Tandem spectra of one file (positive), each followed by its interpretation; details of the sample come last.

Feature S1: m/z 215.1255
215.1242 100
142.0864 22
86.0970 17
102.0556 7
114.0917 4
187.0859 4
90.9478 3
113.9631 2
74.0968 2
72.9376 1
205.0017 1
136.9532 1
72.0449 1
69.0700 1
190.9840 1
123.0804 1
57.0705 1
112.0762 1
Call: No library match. Formula: undetermined. Low-mass fragments fit 142.0864 C7H12NO2+, 86.0970 C5H12N+, 74.0968 C4H12N+. tR 161 s.

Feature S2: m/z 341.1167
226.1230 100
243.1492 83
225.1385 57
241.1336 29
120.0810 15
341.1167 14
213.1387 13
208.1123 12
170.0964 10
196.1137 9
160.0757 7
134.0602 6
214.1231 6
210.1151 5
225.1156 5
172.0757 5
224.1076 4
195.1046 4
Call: Reads as calcium adduct ion (CaC17H21N2O3+). tR 161 s.

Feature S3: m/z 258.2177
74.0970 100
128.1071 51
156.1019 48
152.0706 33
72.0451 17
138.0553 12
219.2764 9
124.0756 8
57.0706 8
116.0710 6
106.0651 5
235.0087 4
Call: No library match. Candidate ion formulas, none certain: C13H28N3O2+ (score 0.76, explains 74%). The first would be C13H27N3O2 as [M+H]+. Assuming C13H28N3O2+: peaks explained: 156.1019 C8H14NO2+, 138.0553 C7H8NO2+, 128.1071 C7H14NO+, 124.0756 C7H10NO+, 116.0710 C5H10NO2+, 106.0651 C7H8N+, 74.0970 C4H12N+, 72.0451 C3H6NO+, 57.0706 C4H9+. tR 163 s.

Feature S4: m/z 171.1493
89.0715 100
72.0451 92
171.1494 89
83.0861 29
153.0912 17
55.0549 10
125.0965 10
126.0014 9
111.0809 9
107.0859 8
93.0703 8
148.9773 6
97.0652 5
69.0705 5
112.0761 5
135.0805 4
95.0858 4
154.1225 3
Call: [M+H]+ of C9H18N2O; a weak lead is 3-Cyclohexyl-1,1-dimethylurea, CN(C)C(=O)NC1CCCCC1 or something close to it. tR 164 s.
Ranked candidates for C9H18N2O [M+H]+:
- 3-Cyclohexyl-1,1-dimethylurea, CN(C)C(=O)NC1CCCCC1, p=0.31
- none of these, p=0.69
Peaks:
- 171.1494 = precursor
- 125.0965 = C8H13O+ (CH6N2 lost)
- 112.0761 = C6H10NO+ (C3H9N lost)
- 111.0809 = C7H11O+ (C2H8N2 lost)
- 107.0859 = C8H11+ (CH8N2O lost)
- 97.0652 = C6H9O+ (C3H10N2 lost)
- 93.0703 = C7H9+ (C2H10N2O lost)
- 89.0715 = C3H9N2O+ (C6H10 lost)
- 83.0861 = C6H11+ (C3H8N2O lost)
- 72.0451 = C3H6NO+ (C6H13N lost)
- 69.0705 = C5H9+ (C4H10N2O lost)
- 55.0549 = C4H7+ (C5H12N2O lost)

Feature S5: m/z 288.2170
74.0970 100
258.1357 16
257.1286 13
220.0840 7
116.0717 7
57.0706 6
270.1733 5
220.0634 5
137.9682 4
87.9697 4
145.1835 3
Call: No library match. Candidate ion formulas, none certain: C15H30NO4+ (score 0.20, explains 28%). Low-mass fragments fit 74.0970 C4H12N+. tR 164 s.

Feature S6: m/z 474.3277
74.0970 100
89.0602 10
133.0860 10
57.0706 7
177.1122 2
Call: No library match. Formula: undetermined. Low-mass fragments fit 133.0860 C6H13O3+, 89.0602 C4H9O2+, 74.0970 C4H12N+. tR 165 s.

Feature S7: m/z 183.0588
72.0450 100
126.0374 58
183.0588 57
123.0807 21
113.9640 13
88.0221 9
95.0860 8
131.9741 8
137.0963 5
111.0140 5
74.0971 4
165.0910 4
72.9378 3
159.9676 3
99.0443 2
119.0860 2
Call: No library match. Candidate ion formulas, none certain: C8H11N2OS+ (score 0.72, explains 59%). The first would be C8H10N2OS as [M+H]+. Assuming C8H11N2OS+: assigned ions: 126.0374 C6H8NS+, 123.0807 C8H11O+, 95.0860 C7H11+, 88.0221 C3H6NS+, 72.0450 C3H6NO+. tR 165 s.

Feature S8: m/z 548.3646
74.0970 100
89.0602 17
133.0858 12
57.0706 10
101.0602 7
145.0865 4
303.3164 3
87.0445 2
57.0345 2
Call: Ion formula probably C24H54NO12+. The call may need more than this one scan. tR 166 s.
Peaks:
- 133.0858 = C6H13O3+
- 101.0602 = C5H9O2+
- 89.0602 = C4H9O2+
- 57.0706 = C4H9+

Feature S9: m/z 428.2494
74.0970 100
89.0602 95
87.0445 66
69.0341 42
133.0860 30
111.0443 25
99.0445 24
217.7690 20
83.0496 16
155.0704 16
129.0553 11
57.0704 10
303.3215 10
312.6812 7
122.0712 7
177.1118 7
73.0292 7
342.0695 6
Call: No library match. Candidate ion formulas, none certain: C18H38NO10+ (score 0.74, explains 74%). Assuming C18H38NO10+: main product ions: 177.1118 C8H17O4+, 155.0704 C8H11O3+, 133.0860 C6H13O3+, 129.0553 C6H9O3+, 111.0443 C6H7O2+, 99.0445 C5H7O2+, 89.0602 C4H9O2+, 87.0445 C4H7O2+, 83.0496 C5H7O+, 73.0292 C3H5O2+, 69.0341 C4H5O+, 57.0704 C4H9+. tR 166 s.

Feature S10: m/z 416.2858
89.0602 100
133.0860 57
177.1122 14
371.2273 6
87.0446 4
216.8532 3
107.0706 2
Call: C18H42NO9+; most likely C18H38O9 as [M+NH4]+. No structure assigned. tR 167 s.
Ranked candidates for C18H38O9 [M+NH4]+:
- 3,6,9,12,15,18,21,24-octaoxahexacosan-1-ol, CCOCCOCCOCCOCCOCCOCCOCCOCCO, p=0.41
- none of these, p=0.59
Peaks:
- 177.1122 = C8H17O4+
- 133.0860 = C6H13O3+
- 89.0602 = C4H9O2+

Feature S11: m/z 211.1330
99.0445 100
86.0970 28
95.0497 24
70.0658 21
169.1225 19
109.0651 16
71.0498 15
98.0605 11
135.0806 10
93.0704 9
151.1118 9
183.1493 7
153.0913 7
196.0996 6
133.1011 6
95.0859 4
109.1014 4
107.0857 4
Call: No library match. Formula: undetermined. Mass differences fit C2H2O to 169.1225. Low-mass fragments fit 169.1225 C10H17O2+, 151.1118 C10H15O+, 135.0806 C9H11O+, 133.1011 C10H13+, 109.0651 C7H9O+, 99.0445 C5H7O2+, 95.0497 C6H7O+, 93.0704 C7H9+, 86.0970 C5H12N+, 71.0498 C4H7O+. tR 168 s.

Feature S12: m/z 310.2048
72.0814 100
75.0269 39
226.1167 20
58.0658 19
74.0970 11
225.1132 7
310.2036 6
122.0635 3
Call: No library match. Candidate ion formulas, none certain: C14H32NO4S+ (score 0.57, explains 74%). The first would be C14H31NO4S as [M+H]+. Assuming C14H32NO4S+: peaks explained: 75.0269 C3H7S+, 74.0970 C4H12N+, 72.0814 C4H10N+, 58.0658 C3H8N+. tR 168 s.

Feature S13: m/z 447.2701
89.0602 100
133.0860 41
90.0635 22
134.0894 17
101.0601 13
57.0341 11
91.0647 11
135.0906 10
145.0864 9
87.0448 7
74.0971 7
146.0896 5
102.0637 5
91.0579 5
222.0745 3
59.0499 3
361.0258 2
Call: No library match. Candidate ion formulas, none certain: C21H39N2O8+ (score 0.32, explains 58%). Low-mass fragments fit 145.0864 C7H13O3+, 133.0860 C6H13O3+, 101.0601 C5H9O2+, 89.0602 C4H9O2+, 87.0448 C4H7O2+, 74.0971 C4H12N+, 57.0341 C3H5O+. tR 171 s.

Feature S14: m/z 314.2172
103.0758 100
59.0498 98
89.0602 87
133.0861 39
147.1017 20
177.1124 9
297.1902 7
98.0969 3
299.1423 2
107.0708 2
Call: [M+NH4]+ of C13H28O7, probably hexaethylene glycol monomethyl ether, COCCOCCOCCOCCOCCOCCO. tR 171 s.
Ranked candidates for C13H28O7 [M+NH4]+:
- hexaethylene glycol monomethyl ether, COCCOCCOCCOCCOCCOCCO, p=0.78
- none of these, p=0.22
Peaks:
- 147.1017 = C7H15O3+ (*CCOCCOCCOC)
- 133.0861 = C6H13O3+ (C7H19NO4 lost)
- 103.0758 = C5H11O2+ (*CCOCCOC)
- 89.0602 = C4H9O2+
- 59.0498 = C3H7O+

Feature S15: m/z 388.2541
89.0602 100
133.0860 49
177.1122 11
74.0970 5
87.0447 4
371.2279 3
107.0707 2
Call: [M+NH4]+ of C16H34O9; best candidate, uncertain: Octaethylene glycol, OCCOCCOCCOCCOCCOCCOCCOCCO. Class: Organooxygen compounds. tR 172 s.
Ranked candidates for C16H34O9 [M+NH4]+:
- Octaethylene glycol, OCCOCCOCCOCCOCCOCCOCCOCCO, p=0.61
- none of these, p=0.39
Peaks:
- 177.1122 = C8H17O4+
- 133.0860 = C6H13O3+
- 89.0602 = C4H9O2+

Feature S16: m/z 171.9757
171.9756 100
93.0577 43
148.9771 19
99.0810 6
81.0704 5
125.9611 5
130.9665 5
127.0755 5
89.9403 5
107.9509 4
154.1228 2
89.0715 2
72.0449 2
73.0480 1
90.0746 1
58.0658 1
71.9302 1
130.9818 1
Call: C6H7BrN+; most likely C6H6BrN as [M+H]+. No structure assigned. tR 174 s.

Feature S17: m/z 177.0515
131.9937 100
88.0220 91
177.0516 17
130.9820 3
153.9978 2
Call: [M+H]+ of C6H12N2S2, probably N,N,N',N'-tetramethylethanedithioamide, CN(C)C(=S)C(=S)N(C)C. tR 175 s.
Ranked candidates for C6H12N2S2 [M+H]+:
- N,N,N',N'-tetramethylethanedithioamide, CN(C)C(=S)C(=S)N(C)C, p=0.76
- none of these, p=0.24
Peaks:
- 177.0516 = precursor
- 131.9937 = C4H6NS2+ (C2H7N lost)
- 88.0220 = C3H6NS+ (C3H7NS lost)

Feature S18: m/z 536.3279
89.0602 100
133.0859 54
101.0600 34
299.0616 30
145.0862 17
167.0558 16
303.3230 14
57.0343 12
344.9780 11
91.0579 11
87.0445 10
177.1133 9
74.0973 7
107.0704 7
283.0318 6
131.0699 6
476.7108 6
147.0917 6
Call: C22H50NO13+; most likely C22H46O13 as [M+NH4]+. No structure assigned. tR 177 s.
Ranked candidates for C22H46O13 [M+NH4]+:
- OCCOCCOCCOCCOCC(O)COCC(O)COCCOCCOCCOCCO (in silico), p=0.09
- OCCOCCOCCOCC(O)COCCOCCOCC(O)COCCOCCOCCO (in silico), p=0.05
- OCCOCC(COCCO)(COCCO)COCC(COCCO)(COCCO)COCCO, p=0.03
- none of these, p=0.83
Peaks:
- 177.1133 = C8H17O4+
- 167.0558 = C5H11O6+
- 145.0862 = C7H13O3+
- 133.0859 = C6H13O3+
- 131.0699 = C6H11O3+
- 107.0704 = C4H11O3+
- 101.0600 = C5H9O2+
- 89.0602 = C4H9O2+
- 87.0445 = C4H7O2+
- 57.0343 = C3H5O+

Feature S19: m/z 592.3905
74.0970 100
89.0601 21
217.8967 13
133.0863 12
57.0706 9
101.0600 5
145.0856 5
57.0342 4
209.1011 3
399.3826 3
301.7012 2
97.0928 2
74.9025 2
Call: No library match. Formula: undetermined. Low-mass fragments fit 133.0863 C6H13O3+, 101.0600 C5H9O2+, 89.0601 C4H9O2+, 74.0970 C4H12N+, 57.0706 C4H9+. tR 177 s.

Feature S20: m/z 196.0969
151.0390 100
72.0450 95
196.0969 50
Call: C10H14NO3+; most likely C10H13NO3 as [M+H]+. No structure assigned. tR 181 s.
Peaks:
- 196.0969 = precursor
- 151.0390 = C8H7O3+ (C2H7N lost)
- 72.0450 = C3H6NO+ (C7H8O2 lost)

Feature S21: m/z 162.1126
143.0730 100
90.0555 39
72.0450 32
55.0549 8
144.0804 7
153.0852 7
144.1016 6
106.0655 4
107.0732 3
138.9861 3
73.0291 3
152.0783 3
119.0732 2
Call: Ion formula C7H16NO3+; adduct and structure open. tR 181 s.

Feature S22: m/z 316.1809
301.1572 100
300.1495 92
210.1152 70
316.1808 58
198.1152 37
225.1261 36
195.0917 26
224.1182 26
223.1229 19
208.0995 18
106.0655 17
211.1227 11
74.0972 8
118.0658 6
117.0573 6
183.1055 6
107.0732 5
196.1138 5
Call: Ion formula probably C21H22N3+. tR 182 s.
Ranked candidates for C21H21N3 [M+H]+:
- CC1=CC(=C(c2ccc(N)cc2)c2ccc(N)c(C)c2)C=CC1=N, p=0.27
- CN=C1C=CC(=C(c2ccc(N)cc2)c2ccc(NC)cc2)C=C1, p=0.04
- none of these, p=0.69
Peaks:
- 316.1808 = precursor
- 225.1261 = C14H15N3+•
- 224.1182 = C14H14N3+ (C7H8 lost)
- 223.1229 = C15H15N2+ (C6H7N lost)
- 211.1227 = C14H15N2+ (C7H7N lost)
- 210.1152 = C14H14N2+•
- 208.0995 = C14H12N2+•
- 198.1152 = C13H14N2+•
- 195.0917 = C13H11N2+ (C8H11N lost)
- 118.0658 = C8H8N+ (C13H14N2 lost)
- 106.0655 = C7H8N+
- 74.0972 = C4H12N+

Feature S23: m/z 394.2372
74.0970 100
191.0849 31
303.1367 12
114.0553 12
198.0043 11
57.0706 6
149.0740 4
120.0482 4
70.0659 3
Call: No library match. Formula: undetermined. Low-mass fragments fit 114.0553 C5H8NO2+, 74.0970 C4H12N+. tR 182 s.

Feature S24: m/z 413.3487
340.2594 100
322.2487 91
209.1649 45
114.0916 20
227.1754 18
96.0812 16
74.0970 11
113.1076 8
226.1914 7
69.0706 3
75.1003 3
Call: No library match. Formula: undetermined. Low-mass fragments fit 114.0916 C6H12NO+, 113.1076 C6H13N2+, 96.0812 C6H10N+, 74.0970 C4H12N+. tR 182 s.

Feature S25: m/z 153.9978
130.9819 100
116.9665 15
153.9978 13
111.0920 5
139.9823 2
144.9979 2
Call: Likely inorganic or metal-containing ion. tR 182 s.

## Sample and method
Acquired on: Q Exactive HF
Preparation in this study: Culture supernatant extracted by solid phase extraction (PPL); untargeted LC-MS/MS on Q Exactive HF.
Extract: solid phase extraction (PPL)
Material: culture supernatant
Dataset: Iron Oxidizing Bacteria Exo-Metabolomics
Tags: Non-targeted Metabolomics, Iron Oxidizing Bacteria, Exo-Metabolome
